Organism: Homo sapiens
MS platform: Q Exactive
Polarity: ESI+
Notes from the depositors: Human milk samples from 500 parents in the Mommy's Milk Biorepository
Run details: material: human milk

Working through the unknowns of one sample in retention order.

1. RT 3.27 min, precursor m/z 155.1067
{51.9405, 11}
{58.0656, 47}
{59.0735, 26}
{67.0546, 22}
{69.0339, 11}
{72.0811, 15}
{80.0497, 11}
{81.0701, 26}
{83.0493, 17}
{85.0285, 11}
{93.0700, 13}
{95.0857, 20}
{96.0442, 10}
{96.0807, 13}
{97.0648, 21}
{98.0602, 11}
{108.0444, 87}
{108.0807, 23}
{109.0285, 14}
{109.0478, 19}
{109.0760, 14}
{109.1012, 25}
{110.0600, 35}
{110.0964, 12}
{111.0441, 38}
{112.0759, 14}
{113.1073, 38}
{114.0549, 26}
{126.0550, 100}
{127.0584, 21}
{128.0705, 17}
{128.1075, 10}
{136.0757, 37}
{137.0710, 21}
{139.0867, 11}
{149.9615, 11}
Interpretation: C9H15O2+; most likely C9H14O2 as [M+H]+. No structure assigned. Much of the strong signal is not assigned to this ion.

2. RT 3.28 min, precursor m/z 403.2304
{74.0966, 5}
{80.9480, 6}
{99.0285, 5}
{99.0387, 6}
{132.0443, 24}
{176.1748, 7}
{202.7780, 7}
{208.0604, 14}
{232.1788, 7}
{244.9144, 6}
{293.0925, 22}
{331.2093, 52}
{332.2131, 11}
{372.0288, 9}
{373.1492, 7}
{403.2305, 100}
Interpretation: The ion is C18H36NaO8+. Another ion of the same compound would help confirm this.

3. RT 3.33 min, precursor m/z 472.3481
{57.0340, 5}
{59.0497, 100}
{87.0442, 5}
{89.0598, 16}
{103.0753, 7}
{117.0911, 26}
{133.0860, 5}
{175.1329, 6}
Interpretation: C22H50NO9+; most likely C22H46O9 as [M+NH4]+. No structure assigned. Class: Organooxygen compounds. This scan alone may not settle the call.
Peaks: 175.1329 = C9H19O3+; 133.0860 = C6H13O3+; 117.0911 = C6H13O2+; 103.0753 = C5H11O2+; 89.0598 = C4H9O2+; 87.0442 = C4H7O2+; 59.0497 = C3H7O+; 57.0340 = C3H5O+

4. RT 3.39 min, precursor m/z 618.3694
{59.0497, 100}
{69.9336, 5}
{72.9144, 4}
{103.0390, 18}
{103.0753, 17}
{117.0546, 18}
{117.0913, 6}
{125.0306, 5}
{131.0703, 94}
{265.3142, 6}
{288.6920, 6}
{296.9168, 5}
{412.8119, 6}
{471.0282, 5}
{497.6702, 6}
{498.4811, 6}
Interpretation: Candidate ion formulas, none certain: C27H56NO14+ (score 0.94, explains 60%). If right, neutral C27H52O14, [M+NH4]+. Under C27H56NO14+: main product ions: 131.0703 C6H11O3+, 117.0913 C6H13O2+, 117.0546 C5H9O3+, 103.0753 C5H11O2+, 103.0390 C4H7O3+, 59.0497 C3H7O+. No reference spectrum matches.

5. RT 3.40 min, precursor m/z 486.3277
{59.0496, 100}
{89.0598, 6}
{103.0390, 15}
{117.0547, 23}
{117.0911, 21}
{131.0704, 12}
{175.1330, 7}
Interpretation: C22H48NO10+; most likely C22H44O10 as [M+NH4]+. No structure assigned. Class: Carboxylic acids and derivatives.
Ranked candidates for C22H44O10 [M+NH4]+: COCCOCCOCCOCCOCCOCCOCCOCCC(=O)OC(C)(C)C 22%; CCOCCOCCOCCOCCOCCOCCOCCOCC(=O)OC(C)(C)C 7%; COCCOCCCOCCOCCOCCOCCOCCOCC(=O)OC(C)(C)C (in silico) 3%; other 68%
Peaks: 175.1330 = C9H19O3+; 131.0704 = C6H11O3+; 117.0911 = C6H13O2+; 117.0547 = C5H9O3+; 103.0390 = C4H7O3+; 89.0598 = C4H9O2+; 59.0496 = C3H7O+

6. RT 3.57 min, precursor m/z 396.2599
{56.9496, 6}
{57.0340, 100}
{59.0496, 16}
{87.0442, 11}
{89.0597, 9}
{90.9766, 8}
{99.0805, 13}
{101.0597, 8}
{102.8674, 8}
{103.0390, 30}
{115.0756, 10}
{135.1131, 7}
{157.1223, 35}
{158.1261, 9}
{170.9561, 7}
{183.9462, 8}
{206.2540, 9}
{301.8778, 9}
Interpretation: Low-mass fragments fit 157.1223 C9H17O2+, 135.1131 C5H15N2O2+, 115.0756 C6H11O2+, 103.0390 C4H7O3+, 101.0597 C5H9O2+, 99.0805 C6H11O+, 89.0597 C4H9O2+, 87.0442 C4H7O2+, 59.0496 C3H7O+, 57.0340 C3H5O+. Candidate ion formulas, none certain: C18H38NO8+ (score 0.37, explains 62%). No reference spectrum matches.

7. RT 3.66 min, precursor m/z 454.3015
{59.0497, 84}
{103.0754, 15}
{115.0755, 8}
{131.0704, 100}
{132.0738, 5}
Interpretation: Ion formula probably C21H44NO9+.
Peaks: 131.0704 = C6H11O3+; 115.0755 = C6H11O2+; 103.0754 = C5H11O2+; 59.0497 = C3H7O+

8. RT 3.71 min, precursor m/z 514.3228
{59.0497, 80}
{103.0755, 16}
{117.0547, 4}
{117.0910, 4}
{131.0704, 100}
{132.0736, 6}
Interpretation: C23H48NO11+; most likely C23H44O11 as [M+NH4]+. No structure assigned.
Peaks: 131.0704 = C6H11O3+; 117.0910 = C6H13O2+; 117.0547 = C5H9O3+; 103.0755 = C5H11O2+; 59.0497 = C3H7O+
